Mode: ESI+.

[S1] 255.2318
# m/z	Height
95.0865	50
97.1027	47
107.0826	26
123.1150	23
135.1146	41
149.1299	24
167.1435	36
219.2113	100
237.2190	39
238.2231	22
The ion is C16H31O2+. This scan alone may not settle the call. Some main peaks are unassigned, so the spectrum may be mixed. Observed at 6.1 min.

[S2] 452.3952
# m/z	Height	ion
85.1013	12	C6H13+
89.0607	63
98.9843	31
113.1323	13	C8H17+
133.0862	100
177.1106	18
239.1493	53	C10H23O6+
240.1500	12
435.3682	71	C24H51O6+
436.3751	17
Tentatively CCCCCCCCCCCCCCOCCOCCOCCOCCOCCO or a related isomer (C24H50O6, [M+NH4]+). Estimated probability 0.51. Observed at 6.1 min.
Candidates for C24H50O6 [M+NH4]+, with the chance of each: CCCCCCCCCCCCCCOCCOCCOCCOCCOCCO, p=40% | not listed, p=60%

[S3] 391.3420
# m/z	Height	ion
85.1025	13
89.0602	100
97.1008	7	C7H13+
99.1150	8
111.1198	8
128.1464	6
133.0865	68
151.0979	6
177.1152	21
195.1224	84	C8H19O5+
Tentatively 2-[2-[2-(2-tetradecoxyethoxy)ethoxy]ethoxy]ethanol, CCCCCCCCCCCCCCOCCOCCOCCOCCO or a related isomer (C22H46O5, [M+H]+). Likely class: Organooxygen compounds. Estimated probability 0.69. Observed at 6.2 min.
Candidates for C22H46O5 [M+H]+, with the chance of each: 2-[2-[2-(2-tetradecoxyethoxy)ethoxy]ethoxy]ethanol, CCCCCCCCCCCCCCOCCOCCOCCOCCO, p=69% | not listed, p=31%

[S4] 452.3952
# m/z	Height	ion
85.1004	22	C6H13+
89.0591	74
98.9850	65
133.0849	68
151.0962	12	C6H15O4+
177.1112	17
239.1479	56	C10H23O6+
285.2781	13
435.3711	100
436.3728	30
The ion is C24H54NO6+. Another ion of the same compound would help confirm this. Estimated probability 0.95. Observed at 6.2 min.

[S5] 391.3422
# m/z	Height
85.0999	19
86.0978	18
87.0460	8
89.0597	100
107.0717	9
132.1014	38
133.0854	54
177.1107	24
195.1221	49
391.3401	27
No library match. No formula scored well. Small ions: 133.0854 C6H13O3+, 132.1014 C6H14NO2+, 89.0597 C4H9O2+. Possible markers: 133.0854 (polyethylene glycol unit), 89.0597 (polyethylene glycol unit). Observed at 6.2 min.

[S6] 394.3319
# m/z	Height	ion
81.0703	8	C6H9+
86.0973	100	C5H12N+
87.1002	4
89.0601	4
95.0855	5	C7H11+
109.1005	8	C8H13+
132.1015	100	C6H14NO2+
133.1062	8
348.3273	7
394.3336	12	precursor
A weak lead: FA 18:2 amide of leucine, C24H43NO3, [M+H]+. Estimated probability 0.64. Observed at 6.2 min.

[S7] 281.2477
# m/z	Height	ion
81.0701	40	C6H9+
83.0862	100	C6H11+
95.0856	53	C7H11+
97.1010	89	C7H13+
109.1010	29	C8H13+
111.1162	56	C8H15+
125.1335	30
149.1341	31
245.2265	68	C18H29+
263.2353	63
C18H33O2+; most likely C18H32O2 as [M+H]+. No structure assigned. Estimated probability 0.83. Observed at 6.4 min.

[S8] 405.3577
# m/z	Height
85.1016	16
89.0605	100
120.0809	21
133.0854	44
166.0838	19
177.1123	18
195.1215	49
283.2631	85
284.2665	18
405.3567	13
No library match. No formula scored well. Small ions: 133.0854 C6H13O3+, 120.0809 C8H10N+, 85.1016 C6H13+. Possible markers: 133.0854 (polyethylene glycol unit), 120.0809 (phenylalanine immonium). Observed at 6.6 min.

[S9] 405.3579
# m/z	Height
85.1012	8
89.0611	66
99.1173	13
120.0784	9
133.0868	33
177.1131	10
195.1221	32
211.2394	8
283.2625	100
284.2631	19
Best ion formula, uncertain: C23H49O5+. This scan alone may not settle the call. Observed at 6.6 min.

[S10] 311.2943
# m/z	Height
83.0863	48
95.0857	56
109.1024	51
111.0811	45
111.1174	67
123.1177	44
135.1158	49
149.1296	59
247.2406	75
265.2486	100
The ion is C20H39O2+. Observed at 6.6 min.

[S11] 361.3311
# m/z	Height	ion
85.1027	13
87.0410	6
89.0603	100
99.1183	10
113.1322	6	C8H17+
133.0848	25
151.0974	85	C6H15O4+
163.1238	5
177.1581	5
212.2457	10
C21H45O4+; most likely C21H44O4 as [M+H]+. No structure assigned. This scan alone may not settle the call. Estimated probability 0.90. Observed at 6.6 min.
Candidates for C21H44O4 [M+H]+, with the chance of each: 2-[2-(2-pentadecoxyethoxy)ethoxy]ethanol, CCCCCCCCCCCCCCCOCCOCCOCCO, p=35% | not listed, p=65%

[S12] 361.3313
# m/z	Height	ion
85.0996	9
89.0602	100
95.0865	8
115.0845	8
133.0897	12
148.1235	9
151.0961	64	C6H15O4+
155.1772	8
247.2124	10
315.1948	9
C21H45O4+; most likely C21H44O4 as [M+H]+. No structure assigned. This scan alone may not settle the call. Estimated probability 0.90. Observed at 6.7 min.
Candidates for C21H44O4 [M+H]+, with the chance of each: 2-[2-(2-pentadecoxyethoxy)ethoxy]ethanol, CCCCCCCCCCCCCCCOCCOCCOCCO, p=35% | not listed, p=65%

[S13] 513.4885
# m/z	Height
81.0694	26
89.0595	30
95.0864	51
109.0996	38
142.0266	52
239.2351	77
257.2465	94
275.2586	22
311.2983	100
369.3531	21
Best ion formula, uncertain: C32H65O4+. Observed at 6.8 min.

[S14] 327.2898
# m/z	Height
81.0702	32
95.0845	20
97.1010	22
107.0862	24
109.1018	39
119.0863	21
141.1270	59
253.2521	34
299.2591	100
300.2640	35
Best ion formula, uncertain: C20H39O3+. Observed at 6.8 min.

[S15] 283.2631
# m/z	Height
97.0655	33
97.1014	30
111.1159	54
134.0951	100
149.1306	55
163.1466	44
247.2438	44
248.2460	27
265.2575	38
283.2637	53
The ion is C18H35O2+. Observed at 6.8 min.

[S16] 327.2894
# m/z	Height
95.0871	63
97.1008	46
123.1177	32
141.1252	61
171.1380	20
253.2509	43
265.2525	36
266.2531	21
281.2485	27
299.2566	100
Best ion formula, uncertain: C20H39O3+. Observed at 6.8 min.

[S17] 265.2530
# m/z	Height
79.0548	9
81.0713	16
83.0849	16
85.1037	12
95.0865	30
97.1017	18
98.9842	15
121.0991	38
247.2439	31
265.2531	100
The ion is C18H33O+. This scan alone may not settle the call. Observed at 6.8 min.

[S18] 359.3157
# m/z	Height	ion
81.0709	24
85.1018	36	C6H13+
95.0862	43	C7H11+
97.1021	22	C7H13+
109.1013	18	C8H13+
111.1163	16	C8H15+
123.1172	17	C9H15+
267.2675	52	C18H35O+
341.3064	100
342.3050	23
Likely the lipid MG 18:0 (C21H42O4, [M+H]+). Estimated probability 0.76. Observed at 6.9 min.

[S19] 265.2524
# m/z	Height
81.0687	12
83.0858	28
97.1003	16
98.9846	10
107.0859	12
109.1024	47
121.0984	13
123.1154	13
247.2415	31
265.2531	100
The ion is C18H33O+. Observed at 6.9 min.

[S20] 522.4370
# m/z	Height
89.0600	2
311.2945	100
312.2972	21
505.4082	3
The ion is C28H60NO7+. Some main peaks are unassigned, so the spectrum may be mixed. Observed at 7.2 min.

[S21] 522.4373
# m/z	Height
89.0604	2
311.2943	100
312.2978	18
The ion is C28H60NO7+. Some main peaks are unassigned, so the spectrum may be mixed. Observed at 7.2 min.

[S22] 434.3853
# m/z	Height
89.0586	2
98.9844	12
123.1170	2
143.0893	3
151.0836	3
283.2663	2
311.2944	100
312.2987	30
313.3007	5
The ion is C24H52NO5+. Some main peaks are unassigned, so the spectrum may be mixed. Observed at 7.3 min.

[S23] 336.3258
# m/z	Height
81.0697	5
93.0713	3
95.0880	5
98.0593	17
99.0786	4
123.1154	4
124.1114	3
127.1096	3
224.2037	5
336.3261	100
The ion is C22H42NO+. This scan alone may not settle the call. Observed at 7.3 min.

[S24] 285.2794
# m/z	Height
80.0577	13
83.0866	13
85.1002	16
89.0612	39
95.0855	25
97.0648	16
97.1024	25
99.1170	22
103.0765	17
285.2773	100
The ion is C18H37O2+. Observed at 7.4 min.

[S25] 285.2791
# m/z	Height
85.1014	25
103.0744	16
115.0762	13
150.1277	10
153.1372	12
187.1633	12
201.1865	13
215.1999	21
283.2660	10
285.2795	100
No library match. No formula scored well. Small ions: 85.1014 C6H13+. Observed at 7.4 min.

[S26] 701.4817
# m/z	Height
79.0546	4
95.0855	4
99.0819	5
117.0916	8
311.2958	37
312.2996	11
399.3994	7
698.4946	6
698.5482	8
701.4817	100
Best ion formula, uncertain: C36H70NaO11+. This scan alone may not settle the call. Observed at 7.5 min.

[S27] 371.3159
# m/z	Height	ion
83.0489	3
101.0598	35	C5H9O2+
111.0440	24	C6H7O2+
113.1341	6
129.0542	100	C6H9O3+
130.0569	8
147.0658	49	C6H11O4+
148.0678	3
241.1751	4
369.3193	5
Likely Di(2-ethylhexyl) adipate, CCCCC(CC)COC(=O)CCCCC(=O)OCC(CC)CCCC (C22H42O4, [M+H]+). Likely class: Fatty Acyls. Estimated probability 0.71. Observed at 7.5 min.
Candidates for C22H42O4 [M+H]+, with the chance of each: Di(2-ethylhexyl) adipate, CCCCC(CC)COC(=O)CCCCC(=O)OCC(CC)CCCC, p=71% | bis(2,2,4-trimethylpentyl) hexanedioate, CC(C)CC(C)(C)COC(=O)CCCCC(=O)OCC(C)(C)CC(C)C, p=5% | Dioctyl adipate, CCCCCCCCOC(=O)CCCCC(=O)OCCCCCCCC, p=4% | not listed, p=20%

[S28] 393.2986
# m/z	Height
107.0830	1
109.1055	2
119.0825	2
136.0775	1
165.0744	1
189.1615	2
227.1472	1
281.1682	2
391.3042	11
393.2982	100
Best ion formula, uncertain: C22H42NaO4+. This scan alone may not settle the call. Observed at 7.5 min.

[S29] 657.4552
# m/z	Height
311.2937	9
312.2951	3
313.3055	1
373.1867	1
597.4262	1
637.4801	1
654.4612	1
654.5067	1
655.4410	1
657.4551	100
Tentatively CCCCCCCCCCCCCCCCCC(=O)OCCOCCOCCOCCOCCOCCOCCOC(C)=O or a related isomer (C34H66O10, [M+Na]+). Observed at 7.5 min.

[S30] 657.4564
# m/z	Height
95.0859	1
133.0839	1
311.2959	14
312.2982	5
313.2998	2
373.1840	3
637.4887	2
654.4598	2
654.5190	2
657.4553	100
The ion is C34H66NaO10+. Observed at 7.5 min.

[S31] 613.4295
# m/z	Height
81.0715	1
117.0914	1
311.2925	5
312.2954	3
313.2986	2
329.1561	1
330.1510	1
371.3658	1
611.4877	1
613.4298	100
Best ion formula, uncertain: C32H62NaO9+. This scan alone may not settle the call. Observed at 7.6 min.

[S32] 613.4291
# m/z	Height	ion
81.0673	1
83.0851	1	C6H11+
95.0837	1
177.1127	1
311.2936	8	C20H39O2+
312.2952	6
329.1634	1
553.4179	1
594.4568	1
613.4292	100	precursor
C32H62NaO9+; most likely C32H62O9 as [M+Na]+. No structure assigned. This scan alone may not settle the call. Estimated probability 0.84. Observed at 7.6 min.
Candidates for C32H62O9 [M+Na]+, with the chance of each: CCCCCCCCCCCC(=O)OCCOCCOCCOCCOCCOCCOC(=O)CCCCCCC, p=36% | CCCCCCCCCCCC(=O)OCCOCCOCCOCCOCCOCCOC(=O)C(CC)CCCC, p=20% | not listed, p=44%

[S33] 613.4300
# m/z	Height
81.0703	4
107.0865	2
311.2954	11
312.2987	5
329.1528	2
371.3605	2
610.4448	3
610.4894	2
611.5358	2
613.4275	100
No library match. No formula scored well. Small ions: 81.0703 C6H9+. Observed at 7.6 min.

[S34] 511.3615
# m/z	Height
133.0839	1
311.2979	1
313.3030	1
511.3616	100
Best ion formula, uncertain: C29H51O7+. This scan alone may not settle the call. Observed at 7.6 min.

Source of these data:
Organism or sample type: Homo sapiens
Instrument: maXis
Material: feces (swab extract)
Extract: 90% ethanol
Dataset: AMG 500 09202016
MassIVE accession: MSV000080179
